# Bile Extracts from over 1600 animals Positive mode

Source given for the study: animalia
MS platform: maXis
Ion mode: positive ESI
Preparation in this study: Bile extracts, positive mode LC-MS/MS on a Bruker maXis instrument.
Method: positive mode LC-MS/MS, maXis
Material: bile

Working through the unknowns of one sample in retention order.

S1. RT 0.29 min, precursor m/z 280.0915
high (over 25%)	221.017 [C5H11NaO6P+ from *CCOP(=O)([O-])OCC(O)CO]
mid (5 to 25%)	104.108	222.021	280.094 [C8H20NNaO6P+ precursor]
low (up to 5%)	104.087	136.074	146.978	162.056	176.997	198.114	207.038	207.105	216.121	262.142
[M+Na]+ of C8H20NO6P, probably Glycero-3-phosphocholine, C[N+](C)(C)CCOP(=O)([O-])OCC(O)CO. Class: Glycerophospholipids. Confidence 0.81.
Chance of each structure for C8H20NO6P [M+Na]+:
  0.81 Glycero-3-phosphocholine, C[N+](C)(C)CCOP(=O)([O-])OCC(O)CO
  0.05 beta-glycerylphosphocholine, C[N+](C)(C)CCOP(=O)([O-])OC(CO)CO
  0.14 something else

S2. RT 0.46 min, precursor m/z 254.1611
high (over 25%)	167.116	195.113 [C10H15N2O2+ (CH5N3 lost)]
mid (5 to 25%)	98.058	107.087	125.071 [C6H9N2O+ (C5H11N3O lost)]	137.046 [C5H5N4O+ (C6H15NO lost)]	138.053	156.071	167.086	169.092	194.114	196.115	208.106 [C10H14N3O2+ (CH6N2 lost)]	254.160 [C11H20N5O2+ precursor]
Tentatively Verpacamide A, NC(N)=NCCCC1NC(=O)C2CCCN2C1=O or a related isomer (C11H19N5O2, [M+H]+). Class: Carboxylic acids and derivatives. Confidence 0.64.
Chance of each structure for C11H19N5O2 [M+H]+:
  0.64 Verpacamide A, NC(N)=NCCCC1NC(=O)C2CCCN2C1=O
  0.36 something else

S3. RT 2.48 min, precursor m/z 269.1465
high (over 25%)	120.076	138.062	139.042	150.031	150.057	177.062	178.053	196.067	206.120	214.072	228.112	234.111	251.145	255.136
Precursor loses H2O + NH3 to 234.111.

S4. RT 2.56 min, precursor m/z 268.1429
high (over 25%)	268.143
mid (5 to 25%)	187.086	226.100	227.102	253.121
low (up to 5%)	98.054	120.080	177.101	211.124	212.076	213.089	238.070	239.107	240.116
Best ion formula, uncertain: C16H18N3O+.

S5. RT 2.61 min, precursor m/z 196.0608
high (over 25%)	121.027 [C7H5O2+ (C2H5NO2 lost)]
mid (5 to 25%)	122.034	135.039	153.011	154.102	165.987	168.085	172.044	174.970	177.033	194.113
Best ion formula, uncertain: C9H10NO4+. This scan alone may not settle the call. Confidence 0.87.

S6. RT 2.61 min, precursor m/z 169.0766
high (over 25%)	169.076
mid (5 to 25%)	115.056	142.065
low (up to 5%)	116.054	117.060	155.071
Composition C11H9N2+; not identified further. This scan alone may not settle the call.

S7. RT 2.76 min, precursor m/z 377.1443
high (over 25%)	243.089
mid (5 to 25%)	172.091	200.084	216.075 [C11H10N3O2+ (C6H11NO4 lost)]	243.020	244.099	377.145 [C17H21N4O6+ precursor]
low (up to 5%)	99.045 [C5H7O2+]	190.083	199.091 [C5H15N2O6+ (C12H6N2 lost)]	216.112 [C12H14N3O+ (C5H7NO5 lost)]	283.106	331.966	359.125
Tentatively Riboflavin, Cc1cc2nc3c(=O)[nH]c(=O)nc-3n(CC(O)C(O)C(O)CO)c2cc1C (C17H20N4O6, [M+H]+). Class: Pteridines and derivatives. Confidence 0.58.
Chance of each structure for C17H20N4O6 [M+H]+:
  0.58 Riboflavin, Cc1cc2nc3c(=O)[nH]c(=O)nc-3n(CC(O)C(O)C(O)CO)c2cc1C
  0.09 Cc1ccc2c(nc3c(=O)[nH]c(=O)nc-3n2CC(O)C(O)C(O)CO)c1C
  0.03 C=c1nc2c(c(=O)[nH]1)=Nc1cc(C)c(O)cc1N2CC(O)C(O)C(O)CO
  0.30 something else

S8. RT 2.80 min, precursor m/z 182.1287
high (over 25%)	124.051 [C5H6N3O+ (C4H10 lost)]	139.074 [C6H9N3O+•]
mid (5 to 25%)	112.111	126.068	138.067 [C6H8N3O+ (C3H8 lost)]	140.078	182.129 [C9H16N3O+ precursor]
low (up to 5%)	111.082	125.053	126.042	140.052	152.081
Best ion formula, uncertain: C9H16N3O+. This spectrum alone may not be enough to confirm it. Confidence 0.63.

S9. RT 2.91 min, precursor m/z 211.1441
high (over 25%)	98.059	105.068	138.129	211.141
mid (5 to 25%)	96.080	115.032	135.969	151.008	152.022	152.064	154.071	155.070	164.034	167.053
Best ion formula, uncertain: C11H19N2O2+.

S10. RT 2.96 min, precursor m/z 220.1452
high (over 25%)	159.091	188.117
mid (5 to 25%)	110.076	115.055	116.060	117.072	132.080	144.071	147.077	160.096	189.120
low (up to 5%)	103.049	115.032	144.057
Fragments with one fitting formula: 159.091 C10H11N2+, 132.080 C9H10N+, 115.055 C9H7+.

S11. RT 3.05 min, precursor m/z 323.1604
high (over 25%)	124.076 [C7H10NO+ (C9H13NO4 lost)]	136.076 [C8H10NO+ (C8H13NO4 lost)]	164.071 [C9H10NO2+ (C7H13NO3 lost)]
mid (5 to 25%)	97.079	114.063	165.073	166.072 [C5H12NO5+ (C11H11N lost)]	174.062	182.082 [C9H12NO3+ (C7H11NO2 lost)]	197.006	288.124 [C16H18NO4+ (H2O + NH3 lost)]
low (up to 5%)	114.039	220.095 [C12H14NO3+ (C4H9NO2 lost)]	277.152 [C15H21N2O3+ (CH2O2 lost)]
Likely formula C16H22N2O5 ([M+H]+, ion C16H23N2O5+). Confidence 0.80.

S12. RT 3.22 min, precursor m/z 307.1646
high (over 25%)	136.076 [C8H10NO+ (C8H13NO3 lost)]	138.090	164.070 [C9H10NO2+ (C7H13NO2 lost)]
mid (5 to 25%)	124.075 [C7H10NO+ (C9H13NO3 lost)]	139.097	140.071 [C7H10NO2+ (C9H13NO2 lost)]	152.051	152.074	165.073	208.089	245.142
low (up to 5%)	98.061	116.076	201.098
Best ion formula, uncertain: C16H23N2O4+. Another ion of the same compound would help confirm this. Confidence 0.69.

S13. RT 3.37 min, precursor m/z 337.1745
high (over 25%)	136.076 [C8H10NO+]	164.070 [C9H10NO2+ (C8H15NO3 lost)]
mid (5 to 25%)	124.076 [C7H10NO+]	165.074	182.080 [C9H12NO3+ (C8H13NO2 lost)]
low (up to 5%)	137.079
Best ion formula, uncertain: C17H25N2O5+. Confidence 0.54.

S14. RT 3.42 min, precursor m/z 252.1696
high (over 25%)	177.091 [C11H13O2+ (C2H9N3 lost)]	220.146 [C12H18N3O+ (CH4O lost)]
mid (5 to 25%)	153.097	154.099	164.081 [C8H10N3O+ (C5H12O lost)]	178.093	196.141	221.145
low (up to 5%)	124.074 [C7H10NO+ (C6H12N2O lost)]	139.075	140.080	153.085	165.086	222.133
Likely formula C13H21N3O2 ([M+H]+, ion C13H22N3O2+). This scan alone may not settle the call. Confidence 0.76.

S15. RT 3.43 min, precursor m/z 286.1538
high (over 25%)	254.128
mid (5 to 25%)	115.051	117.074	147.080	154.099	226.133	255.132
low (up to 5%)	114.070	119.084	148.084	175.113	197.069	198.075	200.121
Precursor loses CH4O to 254.128, C2H4O2 to 226.133. Tentative formulas, best first: C16H20N3O2+ (56% of fragment height). The first would be C16H19N3O2 as [M+H]+. Under C16H20N3O2+: main product ions: 254.128 C15H16N3O+, 226.133 C14H16N3+, 147.080 C10H11O+, 115.051 C4H7N2O2+.

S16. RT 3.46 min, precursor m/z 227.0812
high (over 25%)	167.060 [C11H7N2+ (C2H4O2 lost)]	185.070 [C11H9N2O+ (C2H2O lost)]
mid (5 to 25%)	140.050 [C10H6N+ (C3H5NO2 lost)]	168.063	186.072	213.069	227.082 [C13H11N2O2+ precursor]
low (up to 5%)	126.106	140.031	154.081	166.046	167.010	169.073	171.036
Likely formula C13H10N2O2 ([M+H]+, ion C13H11N2O2+). This scan alone may not settle the call. Confidence 0.93.
Chance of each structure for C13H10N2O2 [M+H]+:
  0.40 methyl 9H-pyrido[3,4-b]indole-3-carboxylate, COC(=O)c1cc2c(cn1)[nH]c1ccccc12
  0.11 COC(=O)c1nccc2c1[nH]c1ccccc12
  0.49 something else

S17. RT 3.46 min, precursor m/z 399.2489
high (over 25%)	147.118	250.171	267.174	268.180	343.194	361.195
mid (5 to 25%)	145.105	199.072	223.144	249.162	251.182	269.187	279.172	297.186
Fragments with one fitting formula: 147.118 C11H15+.

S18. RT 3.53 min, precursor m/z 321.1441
high (over 25%)	229.134 [C14H17N2O+ (C2H4O4 lost)]	255.115	256.099	257.128 [C15H17N2O2+ (CH2O2 + H2O lost)]	258.110	304.113
mid (5 to 25%)	164.067	227.115 [C11H17NO4+•]	228.087 [C10H14NO5+ (C6H7N lost)]	230.130 [C15H18O2+•]	241.095 [C14H13N2O2+ (C2H8O3 lost)]	243.097 [C10H15N2O5+ (C6H6 lost)]	259.116	305.120
Likely formula C16H20N2O5 ([M+H]+, ion C16H21N2O5+). Confidence 0.75.

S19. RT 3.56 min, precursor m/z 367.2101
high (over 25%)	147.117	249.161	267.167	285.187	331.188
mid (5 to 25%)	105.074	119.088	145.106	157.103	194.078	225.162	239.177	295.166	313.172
Likely formula C20H30O6 ([M+H]+, ion C20H31O6+).

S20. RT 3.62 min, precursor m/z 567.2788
high (over 25%)	391.245 [C21H36NaO5+ (C6H8O6 lost)]
mid (5 to 25%)	255.212 [C19H27+]	392.247	567.286
low (up to 5%)	147.113	173.137	197.124	199.021	388.235	391.137	392.183	393.251	433.256
Likely formula C27H44O11 ([M+Na]+, ion C27H44NaO11+). Confidence 0.87.

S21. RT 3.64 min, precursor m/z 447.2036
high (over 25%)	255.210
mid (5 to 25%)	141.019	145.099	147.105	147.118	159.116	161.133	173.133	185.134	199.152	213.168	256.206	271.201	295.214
Fragments with one fitting formula: 173.133 C13H17+, 161.133 C12H17+.

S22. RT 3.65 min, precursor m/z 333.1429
high (over 25%)	255.112 [C15H15N2O2+ (C2H6O3 lost)]
mid (5 to 25%)	210.093	212.097	227.081 [C13H11N2O2+ (C4H10O3 lost)]	227.119 [C14H15N2O+ (C3H6O4 lost)]	240.089 [C14H12N2O2+•]	241.095 [C14H13N2O2+ (C3H8O3 lost)]	256.116	283.105	301.119 [C16H17N2O4+ (CH4O lost)]
low (up to 5%)	213.101	228.119	242.102	266.081
Likely formula C17H20N2O5 ([M+H]+, ion C17H21N2O5+). Confidence 0.90.

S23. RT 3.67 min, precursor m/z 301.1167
high (over 25%)	212.094 [C13H12N2O+•]	213.103 [C13H13N2O+ (C3H4O3 lost)]	226.072 [C13H10N2O2+•]	227.118 [C14H15N2O+ (C2H2O3 lost)]	240.092	241.100	255.114 [C15H15N2O2+ (CH2O2 lost)]	257.125
mid (5 to 25%)	148.072	198.081	210.093 [C14H12NO+ (C2H5NO3 lost)]	227.084	229.133 [C14H17N2O+ (C2O3 lost)]	242.094 [C15H14O3+•]
Likely formula C16H16N2O4 ([M+H]+, ion C16H17N2O4+). Confidence 0.80.

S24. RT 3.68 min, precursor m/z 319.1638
high (over 25%)	148.076 [C9H10NO+ (C8H13NO3 lost)]	166.087 [C9H12NO2+ (C8H11NO2 lost)]	194.082 [C10H12NO3+ (C7H11NO lost)]
mid (5 to 25%)	106.062	132.081 [C9H10N+ (C8H13NO4 lost)]	134.057	136.077	149.061	149.081	167.088	176.069	195.085
low (up to 5%)	135.066 [C5H11O4+ (C12H12N2 lost)]	231.145
Likely formula C17H22N2O4 ([M+H]+, ion C17H23N2O4+). Confidence 0.86.

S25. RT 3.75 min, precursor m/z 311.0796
high (over 25%)	108.044 [C6H6NO+]	156.011 [C6H6NO2S+ from *S(=O)(=O)c1ccc(N)cc1]	156.077 [C6H10N3O2+ from *Nc1cc(OC)nc(OC)n1]
mid (5 to 25%)	154.063	155.068	157.079	173.053	218.023 [C6H8N3O4S+ from *S(=O)(=O)Nc1cc(OC)nc(OC)n1]	230.082	245.102 [C12H13N4O2+ (H2O2S lost)]	311.082 [C12H15N4O4S+ precursor]
low (up to 5%)	127.052	157.016	236.033
[M+H]+ of C12H14N4O4S, probably Sulfadimethoxine, COc1cc(NS(=O)(=O)c2ccc(N)cc2)nc(OC)n1. Class: Benzene and substituted derivatives. Confidence 0.76.
Chance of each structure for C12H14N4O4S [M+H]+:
  0.76 Sulfadimethoxine, COc1cc(NS(=O)(=O)c2ccc(N)cc2)nc(OC)n1
  0.09 sulphamoprine, COc1cc(OC)nc(NS(=O)(=O)c2ccc(N)cc2)n1
  0.05 Sulfadoxine, COc1ncnc(NS(=O)(=O)c2ccc(N)cc2)c1OC
  0.10 something else

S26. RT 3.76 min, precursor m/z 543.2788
high (over 25%)	213.128 [C15H17O+]	253.196 [C19H25+]	283.205 [C20H27O+]	295.203 [C21H27O+]	296.210	301.217 [C20H29O2+]	313.216 [C21H29O2+]	331.225 [C21H31O3+]
mid (5 to 25%)	185.096 [C13H13O+]	187.110	227.180 [C17H23+]	277.194 [C21H25+]	314.220	332.225
Likely formula C27H42O11 ([M+H]+, ion C27H43O11+). Class: Steroids and steroid derivatives. Confidence 0.89.
Chance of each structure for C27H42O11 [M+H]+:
  0.08 CC12CCC(OC3OC(C(=O)O)C(O)C(O)C3O)CC1CCC1C2C(O)CC2(C)C1CCC2(O)C(=O)CO
  0.07 CC12CCC(O)CC1CCC1C2C(O)CC2(C)C1CCC2(O)C(=O)COC1OC(C(=O)O)C(O)C(O)C1O
  0.85 something else

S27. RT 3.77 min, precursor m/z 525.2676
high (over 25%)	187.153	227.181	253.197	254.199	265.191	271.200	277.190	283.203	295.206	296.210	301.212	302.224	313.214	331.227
Composition C27H41O10+; not identified further. This scan alone may not settle the call.

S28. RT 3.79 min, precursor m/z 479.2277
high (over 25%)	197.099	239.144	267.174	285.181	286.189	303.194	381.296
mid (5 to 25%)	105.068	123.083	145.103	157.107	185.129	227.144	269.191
Composition C25H35O9+; not identified further. Some main peaks are unassigned, so the spectrum may be mixed.

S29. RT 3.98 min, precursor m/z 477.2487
high (over 25%)	147.118 [C11H15+]	255.211 [C19H27+]	283.206 [C20H27O+ (C6H10O7 lost)]	301.218 [C20H29O2+ (C6H8O6 lost)]
mid (5 to 25%)	121.101 [C9H13+]	141.020	161.133 [C12H17+]	173.131 [C13H17+]	175.148 [C13H19+]	227.179 [C17H23+]	256.216	265.200 [C13H29O5+]	302.218	313.078
Best ion formula, uncertain: C26H37O8+. Confidence 0.56.
